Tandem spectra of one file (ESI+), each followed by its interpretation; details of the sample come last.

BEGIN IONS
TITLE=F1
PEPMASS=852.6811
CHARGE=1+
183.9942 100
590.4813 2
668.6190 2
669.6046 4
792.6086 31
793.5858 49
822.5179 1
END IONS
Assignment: Ion C50H95NO7P+, likely [M+H]+ of C50H94NO7P; structure open. This scan alone may not settle the call. Retention time: 23.0 min.

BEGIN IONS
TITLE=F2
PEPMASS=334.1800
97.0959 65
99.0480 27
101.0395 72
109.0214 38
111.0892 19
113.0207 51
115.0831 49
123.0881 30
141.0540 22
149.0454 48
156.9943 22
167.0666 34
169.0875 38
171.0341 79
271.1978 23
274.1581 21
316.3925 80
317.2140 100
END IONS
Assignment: Fragments with one fitting formula: 141.0540 C7H9O3+. Retention time: 9.8 min.

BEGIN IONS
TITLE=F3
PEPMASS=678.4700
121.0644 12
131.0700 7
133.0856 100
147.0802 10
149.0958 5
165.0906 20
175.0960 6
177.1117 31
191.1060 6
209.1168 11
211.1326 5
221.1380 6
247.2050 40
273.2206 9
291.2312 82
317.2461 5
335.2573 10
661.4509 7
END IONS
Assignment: Formula candidates: C42H64NO6+ (score 0.50, explains 96%). Under C42H64NO6+: assigned ions: 335.2573 C21H35O3+, 317.2461 C21H33O2+, 291.2312 C19H31O2+, 273.2206 C19H29O+, 247.2050 C17H27O+, 211.1326 C12H19O3+, 209.1168 C12H17O3+, 191.1060 C12H15O2+, 175.0960 C8H15O4+, 165.0906 C10H13O2+, 149.0958 C10H13O+, 147.0802 C10H11O+, 131.0700 C6H11O3+, 121.0644 C8H9O+. Retention time: 6.4 min.

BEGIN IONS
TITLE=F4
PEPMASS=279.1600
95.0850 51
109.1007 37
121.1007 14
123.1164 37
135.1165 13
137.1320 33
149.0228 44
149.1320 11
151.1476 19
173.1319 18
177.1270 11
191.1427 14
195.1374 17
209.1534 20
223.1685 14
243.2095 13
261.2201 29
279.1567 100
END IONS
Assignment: Formula candidates: C13H27O4S+ (score 0.70, explains 78%). If right, neutral C13H26O4S, [M+H]+. Under C13H27O4S+: fragments: 209.1534 C13H21O2+, 195.1374 C12H19O2+, 191.1427 C13H19O+, 177.1270 C12H17O+, 173.1319 C13H17+, 151.1476 C11H19+, 149.1320 C11H17+, 137.1320 C10H17+, 135.1165 C10H15+, 123.1164 C9H15+, 121.1007 C9H13+, 109.1007 C8H13+, 95.0850 C7H11+. Retention time: 11.0 min.

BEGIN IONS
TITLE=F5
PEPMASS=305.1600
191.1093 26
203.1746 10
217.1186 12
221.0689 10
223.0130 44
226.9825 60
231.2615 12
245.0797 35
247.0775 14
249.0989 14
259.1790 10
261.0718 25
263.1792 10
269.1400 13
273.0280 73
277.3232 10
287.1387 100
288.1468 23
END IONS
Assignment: Mass differences fit 2 H2O to 269.1400, C4H8 to 249.0989. Retention time: 2.6 min.

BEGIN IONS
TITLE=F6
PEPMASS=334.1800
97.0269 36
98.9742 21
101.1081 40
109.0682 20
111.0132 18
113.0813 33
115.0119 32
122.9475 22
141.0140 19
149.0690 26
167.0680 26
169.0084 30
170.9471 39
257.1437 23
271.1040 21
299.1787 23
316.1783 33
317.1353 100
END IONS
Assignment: Fragments with one fitting formula: 113.0813 C4H9N4+. Retention time: 0.3 min.

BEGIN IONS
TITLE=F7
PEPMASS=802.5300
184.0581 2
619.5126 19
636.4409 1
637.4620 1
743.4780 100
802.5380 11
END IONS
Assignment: Ion formula C44H78NNaO8P+; adduct and structure open. This scan alone may not settle the call. Some main peaks are unassigned, so the spectrum may be mixed. Retention time: 15.9 min.

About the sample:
Species: Homo sapiens
Acquired on: LTQ Velos ETD
Preparation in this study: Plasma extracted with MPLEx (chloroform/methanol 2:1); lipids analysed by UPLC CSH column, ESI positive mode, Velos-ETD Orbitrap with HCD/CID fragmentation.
Method: LC-MS/MS lipidomics, positive mode
Material: blood plasma
Clinical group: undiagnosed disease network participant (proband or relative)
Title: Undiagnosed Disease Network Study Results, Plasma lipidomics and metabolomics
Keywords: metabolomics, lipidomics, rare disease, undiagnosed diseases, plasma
